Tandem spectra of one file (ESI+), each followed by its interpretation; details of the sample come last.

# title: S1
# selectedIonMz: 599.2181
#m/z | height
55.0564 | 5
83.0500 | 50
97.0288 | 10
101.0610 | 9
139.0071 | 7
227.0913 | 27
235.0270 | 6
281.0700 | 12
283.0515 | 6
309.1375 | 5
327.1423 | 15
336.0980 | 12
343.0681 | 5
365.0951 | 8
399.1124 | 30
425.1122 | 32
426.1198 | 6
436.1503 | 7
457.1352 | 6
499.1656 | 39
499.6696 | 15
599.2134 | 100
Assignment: Low-mass fragments fit 83.0500 C5H7O+. Formula: undetermined. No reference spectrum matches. Observed at 389 s.

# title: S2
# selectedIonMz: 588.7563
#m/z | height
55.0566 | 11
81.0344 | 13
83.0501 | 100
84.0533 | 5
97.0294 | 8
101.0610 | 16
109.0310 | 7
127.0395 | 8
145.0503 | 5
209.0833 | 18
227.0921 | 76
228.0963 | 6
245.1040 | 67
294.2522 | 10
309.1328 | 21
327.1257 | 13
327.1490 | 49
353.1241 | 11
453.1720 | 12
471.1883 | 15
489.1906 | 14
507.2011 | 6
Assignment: Low-mass fragments fit 127.0395 C6H7O3+, 97.0294 C5H5O2+, 83.0501 C5H7O+, 81.0344 C5H5O+. Formula: undetermined. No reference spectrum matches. Observed at 391 s.

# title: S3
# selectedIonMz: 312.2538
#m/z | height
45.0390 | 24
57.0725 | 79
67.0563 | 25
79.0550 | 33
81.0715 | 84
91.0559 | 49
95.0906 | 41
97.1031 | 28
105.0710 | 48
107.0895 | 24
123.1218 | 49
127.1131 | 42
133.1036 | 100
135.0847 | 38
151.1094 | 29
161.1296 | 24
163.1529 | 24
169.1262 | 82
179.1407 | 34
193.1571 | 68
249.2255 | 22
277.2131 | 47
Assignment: Tentative composition C18H34NO3+. This scan alone may not settle the call. Much of the strong signal is not assigned to this ion. Observed at 395 s.

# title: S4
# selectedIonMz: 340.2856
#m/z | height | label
57.0709 | 6 | C4H9+
67.0578 | 9 | 
73.0291 | 5 | C3H5O2+
79.0561 | 6 | 
81.0696 | 9 | C6H9+
91.0569 | 5 | 
93.0692 | 9 | C7H9+
95.0516 | 9 | 
95.0869 | 7 | 
97.0620 | 7 | 
109.0995 | 7 | 
121.0971 | 6 | 
123.1159 | 5 | C9H15+
127.1096 | 6 | 
135.1119 | 7 | 
161.1310 | 5 | 
179.1443 | 13 | C12H19O+
221.1506 | 14 | 
295.2311 | 5 | 
305.2494 | 100 | C20H33O2+ (loss of H2O + NH3)
322.2774 | 14 | 
323.2565 | 47 | C20H35O3+ (loss of NH3)
Assignment: Ion C20H38NO3+, likely [M+NH4]+ of C20H34O3; structure open. This scan alone may not settle the call. Observed at 385 s.
Structure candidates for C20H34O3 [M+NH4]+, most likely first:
  9-(5-heptylfuran-2-yl)nonanoic acid, CCCCCCCc1ccc(CCCCCCCCC(=O)O)o1: 0.09
  9-(5-hexyl-3-methylfuran-2-yl)nonanoic acid, CCCCCCc1cc(C)c(CCCCCCCCC(=O)O)o1: 0.06
  not listed: 0.85

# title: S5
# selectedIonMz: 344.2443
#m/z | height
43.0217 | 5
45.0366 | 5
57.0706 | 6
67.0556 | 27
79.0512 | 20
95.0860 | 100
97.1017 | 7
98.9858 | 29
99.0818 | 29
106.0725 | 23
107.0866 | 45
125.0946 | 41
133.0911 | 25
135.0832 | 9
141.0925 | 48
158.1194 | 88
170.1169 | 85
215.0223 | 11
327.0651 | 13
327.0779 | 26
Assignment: Tentative composition C18H34NO5+. This scan alone may not settle the call. Much of the strong signal is not assigned to this ion. Observed at 386 s.

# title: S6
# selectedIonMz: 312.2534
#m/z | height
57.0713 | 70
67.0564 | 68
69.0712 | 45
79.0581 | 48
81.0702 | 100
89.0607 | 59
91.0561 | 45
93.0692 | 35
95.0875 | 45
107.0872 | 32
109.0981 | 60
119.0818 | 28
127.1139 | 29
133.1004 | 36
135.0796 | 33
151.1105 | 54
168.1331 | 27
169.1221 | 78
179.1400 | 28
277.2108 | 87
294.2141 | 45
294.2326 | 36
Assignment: The ion is C18H34NO3+. This scan alone may not settle the call. Much of the strong signal is not assigned to this ion. Observed at 395 s.

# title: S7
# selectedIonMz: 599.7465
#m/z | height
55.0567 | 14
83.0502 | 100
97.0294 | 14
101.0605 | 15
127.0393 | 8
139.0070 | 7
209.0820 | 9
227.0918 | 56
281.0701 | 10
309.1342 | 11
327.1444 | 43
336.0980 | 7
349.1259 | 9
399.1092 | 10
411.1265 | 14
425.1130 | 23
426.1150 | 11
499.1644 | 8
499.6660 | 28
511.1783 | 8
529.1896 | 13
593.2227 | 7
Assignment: Low-mass fragments fit 101.0605 C5H9O2+, 97.0294 C5H5O2+, 83.0502 C5H7O+. Formula: undetermined. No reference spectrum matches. Observed at 392 s.

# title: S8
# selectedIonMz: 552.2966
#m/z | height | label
105.0712 | 7 | 
107.0476 | 28 | 
121.0624 | 7 | 
133.0641 | 55 | C9H9O+
135.0801 | 8 | C9H11O+
145.0644 | 34 | C10H9O+
147.0787 | 21 | 
161.1005 | 16 | 
163.0747 | 100 | C10H11O2+
177.0902 | 11 | C11H13O2+
181.0859 | 11 | C10H13O3+
189.0924 | 7 | C12H13O2+
193.0897 | 8 | 
207.1040 | 8 | 
219.1046 | 8 | 
221.1174 | 11 | C13H17O3+
239.1051 | 8 | C16H15O2+
295.1349 | 7 | 
325.1356 | 12 | 
343.1463 | 11 | 
511.3314 | 8 | 
552.2999 | 42 | precursor
Assignment: Tentative composition C32H42NO7+. Observed at 385 s.

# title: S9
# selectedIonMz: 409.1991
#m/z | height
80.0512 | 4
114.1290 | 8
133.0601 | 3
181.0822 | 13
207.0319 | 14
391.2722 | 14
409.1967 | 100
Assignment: The ion is C23H30NaO5+. Another ion of the same compound would help confirm this. Observed at 386 s.

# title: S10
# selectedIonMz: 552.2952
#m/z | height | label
105.0711 | 13 | 
107.0494 | 45 | C7H7O+
121.0657 | 25 | C8H9O+
133.0655 | 52 | C9H9O+
145.0649 | 35 | C10H9O+
147.0798 | 35 | C10H11O+
159.0806 | 25 | C11H11O+
161.0929 | 12 | 
163.0751 | 100 | C10H11O2+
171.0798 | 13 | C12H11O+
177.0883 | 10 | 
189.0891 | 20 | 
223.1335 | 23 | C13H19O3+
251.1060 | 10 | C17H15O2+
265.1233 | 15 | C18H17O2+
277.1187 | 15 | 
295.1349 | 13 | 
307.1351 | 12 | C20H19O3+
325.1423 | 25 | C20H21O4+
385.2109 | 10 | C19H31NO7+•
517.2512 | 26 | 
552.2960 | 81 | precursor
Assignment: Tentative composition C32H42NO7+. Observed at 389 s.

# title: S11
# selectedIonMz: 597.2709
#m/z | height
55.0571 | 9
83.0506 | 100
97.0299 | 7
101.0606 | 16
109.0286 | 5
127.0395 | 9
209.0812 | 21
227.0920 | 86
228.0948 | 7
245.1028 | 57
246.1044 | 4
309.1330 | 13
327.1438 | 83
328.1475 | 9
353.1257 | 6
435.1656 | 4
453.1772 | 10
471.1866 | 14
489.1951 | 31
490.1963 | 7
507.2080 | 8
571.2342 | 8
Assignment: Low-mass fragments fit 127.0395 C6H7O3+, 101.0606 C5H9O2+. Formula: undetermined. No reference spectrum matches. Observed at 389 s.

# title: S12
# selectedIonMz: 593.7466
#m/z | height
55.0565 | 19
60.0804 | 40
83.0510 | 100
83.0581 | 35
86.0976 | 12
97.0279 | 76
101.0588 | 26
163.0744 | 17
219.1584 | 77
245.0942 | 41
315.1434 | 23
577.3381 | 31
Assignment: Low-mass fragments fit 86.0976 C5H12N+, 60.0804 C3H10N+. Formula: undetermined. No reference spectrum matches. Observed at 386 s.

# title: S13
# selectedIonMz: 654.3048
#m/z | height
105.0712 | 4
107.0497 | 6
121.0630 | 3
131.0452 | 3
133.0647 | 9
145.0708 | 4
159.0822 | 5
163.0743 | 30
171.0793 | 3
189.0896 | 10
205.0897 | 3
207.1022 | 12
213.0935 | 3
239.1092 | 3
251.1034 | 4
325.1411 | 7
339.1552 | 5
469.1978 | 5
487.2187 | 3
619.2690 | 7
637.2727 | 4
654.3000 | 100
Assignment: Precursor loses H2O + NH3 to 619.2690. Low-mass fragments fit 107.0497 C7H7O+. Formula: undetermined. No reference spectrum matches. Observed at 387 s.

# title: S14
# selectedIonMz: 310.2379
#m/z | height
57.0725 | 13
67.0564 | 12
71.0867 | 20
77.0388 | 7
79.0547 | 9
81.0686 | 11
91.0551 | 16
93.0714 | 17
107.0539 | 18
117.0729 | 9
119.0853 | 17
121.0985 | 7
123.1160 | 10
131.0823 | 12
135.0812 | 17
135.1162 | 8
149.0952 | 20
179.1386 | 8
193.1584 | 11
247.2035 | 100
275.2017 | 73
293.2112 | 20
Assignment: The ion is C18H32NO3+. This scan alone may not settle the call. Observed at 392 s.

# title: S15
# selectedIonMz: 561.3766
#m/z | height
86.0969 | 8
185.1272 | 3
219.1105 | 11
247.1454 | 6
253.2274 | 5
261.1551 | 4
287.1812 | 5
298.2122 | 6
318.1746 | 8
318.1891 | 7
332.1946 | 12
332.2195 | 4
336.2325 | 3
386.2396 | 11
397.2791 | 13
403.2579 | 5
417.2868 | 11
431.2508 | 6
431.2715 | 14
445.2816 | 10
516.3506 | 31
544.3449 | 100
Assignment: Tentative composition C29H49N6O5+. Observed at 384 s.

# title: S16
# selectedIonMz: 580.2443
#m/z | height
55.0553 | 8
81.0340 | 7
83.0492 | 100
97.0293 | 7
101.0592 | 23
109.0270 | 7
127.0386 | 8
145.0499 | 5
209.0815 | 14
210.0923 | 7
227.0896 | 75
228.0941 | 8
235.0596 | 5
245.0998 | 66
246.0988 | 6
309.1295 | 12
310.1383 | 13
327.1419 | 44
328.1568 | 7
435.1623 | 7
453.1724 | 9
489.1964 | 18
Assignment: Low-mass fragments fit 97.0293 C5H5O2+, 81.0340 C5H5O+, 55.0553 C4H7+. Formula: undetermined. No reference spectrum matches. Observed at 389 s.

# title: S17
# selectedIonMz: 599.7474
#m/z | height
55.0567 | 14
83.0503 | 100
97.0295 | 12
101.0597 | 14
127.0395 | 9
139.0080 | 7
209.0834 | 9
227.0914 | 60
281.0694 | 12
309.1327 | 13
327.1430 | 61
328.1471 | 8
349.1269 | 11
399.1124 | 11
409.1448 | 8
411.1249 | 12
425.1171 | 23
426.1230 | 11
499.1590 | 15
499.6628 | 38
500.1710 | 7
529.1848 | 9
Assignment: Low-mass fragments fit 127.0395 C6H7O3+, 97.0295 C5H5O2+, 83.0503 C5H7O+. Formula: undetermined. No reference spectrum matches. Observed at 389 s.

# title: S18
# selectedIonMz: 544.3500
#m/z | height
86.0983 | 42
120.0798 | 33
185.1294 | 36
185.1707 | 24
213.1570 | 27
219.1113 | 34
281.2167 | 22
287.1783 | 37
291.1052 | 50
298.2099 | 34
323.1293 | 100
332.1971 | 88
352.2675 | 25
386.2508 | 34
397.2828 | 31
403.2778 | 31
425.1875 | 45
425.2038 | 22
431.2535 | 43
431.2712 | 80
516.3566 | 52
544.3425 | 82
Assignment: Precursor loses CO to 516.3566. Formula: undetermined. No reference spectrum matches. Observed at 384 s.

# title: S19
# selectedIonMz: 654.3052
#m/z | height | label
91.0520 | 1 | 
105.0693 | 4 | C8H9+
107.0505 | 5 | 
119.0495 | 2 | C8H7O+
121.0650 | 5 | C8H9O+
131.0462 | 2 | 
133.0649 | 7 | C9H9O+
145.0653 | 7 | C10H9O+
147.0807 | 5 | C10H11O+
157.0695 | 2 | 
163.0756 | 12 | C10H11O2+
171.0770 | 2 | 
189.0896 | 7 | 
231.0779 | 3 | 
251.1054 | 3 | C17H15O2+
263.1090 | 2 | 
269.1179 | 4 | C17H17O3+
307.1473 | 3 | C24H19+
321.1190 | 2 | C16H19NO6+•
325.1403 | 11 | 
619.2734 | 5 | C39H39O7+ (loss of H2O + NH3)
654.3016 | 100 | precursor
Assignment: Ion C39H44NO8+, likely [M+NH4]+ of C39H40O8; structure open. This scan alone may not settle the call. Observed at 395 s.

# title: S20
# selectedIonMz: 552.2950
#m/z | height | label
91.0555 | 9 | 
105.0699 | 14 | C8H9+
107.0490 | 35 | C7H7O+
119.0501 | 8 | C8H7O+
121.0648 | 18 | C8H9O+
133.0643 | 38 | C9H9O+
145.0656 | 27 | C10H9O+
147.0813 | 16 | C10H11O+
159.0824 | 12 | 
163.0753 | 100 | C10H11O2+
177.0936 | 11 | 
181.0840 | 9 | 
189.0941 | 11 | 
251.1043 | 10 | 
277.1210 | 12 | C19H17O2+
291.1361 | 10 | C20H19O2+
295.1364 | 7 | 
309.1464 | 8 | 
325.1281 | 7 | C16H21O7+
325.1443 | 14 | C20H21O4+
343.1549 | 10 | C20H23O5+
552.2953 | 24 | precursor
Assignment: Tentative composition C32H42NO7+. Observed at 386 s.

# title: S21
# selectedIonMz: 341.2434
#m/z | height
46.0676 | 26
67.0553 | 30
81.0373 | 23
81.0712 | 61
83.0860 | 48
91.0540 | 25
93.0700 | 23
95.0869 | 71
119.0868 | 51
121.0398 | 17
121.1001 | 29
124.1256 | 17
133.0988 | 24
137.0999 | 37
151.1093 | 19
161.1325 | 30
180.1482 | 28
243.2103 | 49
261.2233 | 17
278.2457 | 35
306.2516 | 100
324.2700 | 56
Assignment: Low-mass fragments fit 161.1325 C12H17+, 93.0700 C7H9+, 91.0540 C7H7+, 83.0860 C6H11+, 67.0553 C5H7+. Commonly read as 91.0540 (benzyl or tropylium), though other structures fit. Formula: undetermined. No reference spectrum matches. Observed at 388 s.

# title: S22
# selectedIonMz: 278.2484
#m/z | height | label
55.0560 | 14 | 
67.0559 | 88 | 
69.0714 | 16 | 
77.0407 | 14 | 
79.0555 | 39 | 
81.0711 | 100 | 
91.0540 | 31 | C7H7+
93.0710 | 40 | C7H9+
95.0860 | 78 | C7H11+
105.0701 | 24 | C8H9+
107.0864 | 22 | C8H11+
109.1014 | 36 | C8H13+
119.0847 | 15 | C9H11+
121.1008 | 18 | C9H13+
123.1168 | 14 | C9H15+
131.0863 | 18 | C10H11+
135.1178 | 19 | C10H15+
163.1458 | 15 | 
187.1507 | 15 | 
243.2087 | 19 | 
261.2200 | 39 | C18H29O+ (loss of NH3)
278.2466 | 17 | precursor
Assignment: The ion is C18H32NO+. Class: Fatty Acyls. Observed at 384 s.

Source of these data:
Source given for the study: unidentified soil organisms
Mass spectrometer: TripleTOF 5600
Sample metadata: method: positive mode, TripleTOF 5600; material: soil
Title: Nitrogen deposition soil samples
